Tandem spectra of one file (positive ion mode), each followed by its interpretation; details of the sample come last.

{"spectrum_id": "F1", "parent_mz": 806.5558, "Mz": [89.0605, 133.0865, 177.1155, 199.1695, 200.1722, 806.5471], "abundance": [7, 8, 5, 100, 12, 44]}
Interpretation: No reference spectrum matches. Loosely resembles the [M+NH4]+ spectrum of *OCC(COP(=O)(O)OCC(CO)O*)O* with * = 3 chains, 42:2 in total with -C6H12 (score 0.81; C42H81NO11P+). No formula scored well. Low-mass fragments fit 89.0605 C4H9O2+. RT = 338 s

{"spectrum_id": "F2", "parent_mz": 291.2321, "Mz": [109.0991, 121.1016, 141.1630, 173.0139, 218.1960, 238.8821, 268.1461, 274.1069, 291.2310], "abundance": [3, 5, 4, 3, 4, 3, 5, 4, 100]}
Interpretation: Best ion formula, uncertain: C19H31O2+. RT = 404 s

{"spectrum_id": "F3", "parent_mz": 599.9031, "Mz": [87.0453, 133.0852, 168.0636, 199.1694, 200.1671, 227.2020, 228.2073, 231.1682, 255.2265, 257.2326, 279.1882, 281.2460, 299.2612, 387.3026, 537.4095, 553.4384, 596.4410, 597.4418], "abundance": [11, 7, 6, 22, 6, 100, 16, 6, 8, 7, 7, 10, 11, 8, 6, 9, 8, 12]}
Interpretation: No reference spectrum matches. No formula scored well. RT = 518 s

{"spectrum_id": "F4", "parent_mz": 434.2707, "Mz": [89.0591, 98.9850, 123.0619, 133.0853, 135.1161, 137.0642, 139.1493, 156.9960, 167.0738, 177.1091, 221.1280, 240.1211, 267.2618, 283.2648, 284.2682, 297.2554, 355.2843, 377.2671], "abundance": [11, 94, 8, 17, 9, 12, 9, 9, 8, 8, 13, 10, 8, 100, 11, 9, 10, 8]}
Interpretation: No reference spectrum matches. No formula scored well. Low-mass fragments fit 135.1161 C10H15+, 89.0591 C4H9O2+. RT = 446 s

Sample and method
Organism: Homo sapiens
MS platform: maXis
Study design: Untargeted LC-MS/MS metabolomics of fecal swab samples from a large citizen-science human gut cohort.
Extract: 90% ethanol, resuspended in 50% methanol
Material: feces
Clinical group: healthy
Project: AmericanGut3K dataset
Repository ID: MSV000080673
